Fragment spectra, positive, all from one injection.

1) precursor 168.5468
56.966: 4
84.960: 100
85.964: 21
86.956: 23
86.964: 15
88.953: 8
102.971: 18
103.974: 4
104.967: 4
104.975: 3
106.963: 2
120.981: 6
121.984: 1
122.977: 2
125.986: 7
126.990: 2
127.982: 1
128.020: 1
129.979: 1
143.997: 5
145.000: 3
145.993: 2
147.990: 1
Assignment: Reads as inorganic or metal-containing ion. (p = 0.80). Retention time: 253 s.

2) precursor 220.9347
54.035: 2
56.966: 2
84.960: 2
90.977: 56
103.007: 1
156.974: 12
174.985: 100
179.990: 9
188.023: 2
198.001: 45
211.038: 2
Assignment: Reads as inorganic or metal-containing ion. (p = 0.80). Retention time: 256 s.

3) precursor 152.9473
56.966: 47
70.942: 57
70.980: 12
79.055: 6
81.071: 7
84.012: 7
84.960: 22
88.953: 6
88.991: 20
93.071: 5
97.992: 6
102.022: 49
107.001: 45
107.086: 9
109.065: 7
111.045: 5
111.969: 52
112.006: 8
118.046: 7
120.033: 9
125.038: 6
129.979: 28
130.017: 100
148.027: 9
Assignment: Not annotated. Retention time: 256 s.

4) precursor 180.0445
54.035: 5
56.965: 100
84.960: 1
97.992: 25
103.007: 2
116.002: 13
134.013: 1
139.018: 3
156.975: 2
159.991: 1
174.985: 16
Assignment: Probably not a sample metabolite as such: calcium adduct ion, CaC6H10N3O+. (p = 0.59). Retention time: 257 s.

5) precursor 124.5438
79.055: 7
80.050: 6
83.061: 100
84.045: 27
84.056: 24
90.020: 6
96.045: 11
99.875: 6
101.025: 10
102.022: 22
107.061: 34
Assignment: No confident match or formula. Retention time: 257 s.

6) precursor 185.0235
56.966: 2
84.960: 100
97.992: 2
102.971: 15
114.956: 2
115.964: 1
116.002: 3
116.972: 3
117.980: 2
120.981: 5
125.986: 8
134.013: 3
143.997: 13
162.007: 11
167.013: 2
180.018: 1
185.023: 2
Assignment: Probably not a sample metabolite as such: calcium adduct ion, CaC5H9N2O3+. (p = 0.93). Retention time: 257 s.

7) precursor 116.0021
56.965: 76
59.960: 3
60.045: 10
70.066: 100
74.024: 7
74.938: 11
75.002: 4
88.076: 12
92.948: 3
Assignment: No annotation. Retention time: 258 s.

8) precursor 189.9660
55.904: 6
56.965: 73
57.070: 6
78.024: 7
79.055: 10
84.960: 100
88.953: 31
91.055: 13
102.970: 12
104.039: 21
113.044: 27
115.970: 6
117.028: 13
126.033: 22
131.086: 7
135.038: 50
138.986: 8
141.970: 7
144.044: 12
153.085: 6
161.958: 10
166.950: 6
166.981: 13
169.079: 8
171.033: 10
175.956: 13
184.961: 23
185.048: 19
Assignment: Reads as inorganic or metal-containing ion. (p = 0.80). Retention time: 258 s.

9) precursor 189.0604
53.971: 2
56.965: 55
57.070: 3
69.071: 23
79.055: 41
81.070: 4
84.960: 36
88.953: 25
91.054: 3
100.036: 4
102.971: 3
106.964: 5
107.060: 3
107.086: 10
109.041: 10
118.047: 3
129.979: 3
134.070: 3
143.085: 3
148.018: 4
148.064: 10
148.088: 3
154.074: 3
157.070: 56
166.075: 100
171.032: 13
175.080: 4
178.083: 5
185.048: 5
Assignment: Fragments with one fitting formula: 79.055 C6H7+, 69.071 C5H9+. Retention time: 259 s.

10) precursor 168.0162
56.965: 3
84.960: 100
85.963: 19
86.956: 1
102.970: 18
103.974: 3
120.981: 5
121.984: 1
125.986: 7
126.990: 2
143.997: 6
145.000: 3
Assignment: Reads as inorganic or metal-containing ion. (p = 0.80). Retention time: 260 s.

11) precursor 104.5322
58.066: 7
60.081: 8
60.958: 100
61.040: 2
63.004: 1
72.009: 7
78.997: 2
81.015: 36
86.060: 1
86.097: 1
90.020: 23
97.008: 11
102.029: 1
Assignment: No confident match or formula. Retention time: 260 s.

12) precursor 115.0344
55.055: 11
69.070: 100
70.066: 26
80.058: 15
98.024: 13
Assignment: Fragments with one fitting formula: 55.055 C4H7+. Retention time: 262 s.

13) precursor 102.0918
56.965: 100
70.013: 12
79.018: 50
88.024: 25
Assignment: Tentative composition C5H12NO+. This spectrum alone may not be enough to confirm it. Some main peaks are unassigned, so the spectrum may be mixed. Retention time: 262 s.

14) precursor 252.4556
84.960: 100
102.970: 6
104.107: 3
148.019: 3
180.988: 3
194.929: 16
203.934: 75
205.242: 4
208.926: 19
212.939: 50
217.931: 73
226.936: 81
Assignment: Reads as inorganic or metal-containing ion. (p = 0.80). Retention time: 263 s.

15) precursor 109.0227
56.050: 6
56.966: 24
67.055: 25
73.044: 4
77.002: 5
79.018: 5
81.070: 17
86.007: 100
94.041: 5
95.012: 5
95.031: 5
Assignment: Not annotated. Retention time: 264 s.

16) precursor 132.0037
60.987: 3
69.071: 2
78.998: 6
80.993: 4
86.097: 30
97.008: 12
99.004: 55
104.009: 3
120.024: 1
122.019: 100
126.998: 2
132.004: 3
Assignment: Probably not a sample metabolite as such: magnesium adduct ion, MgC4H5O2Na+. (p = 0.94). Retention time: 264 s.

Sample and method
Instrument: Q Exactive Plus
Material: backyard soil
Extract: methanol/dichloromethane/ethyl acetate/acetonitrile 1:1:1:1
Setting: city: Wellston
Method: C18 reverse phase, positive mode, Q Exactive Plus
State: OK
Data set: Universtiy of Oklahoma USA soils 2019
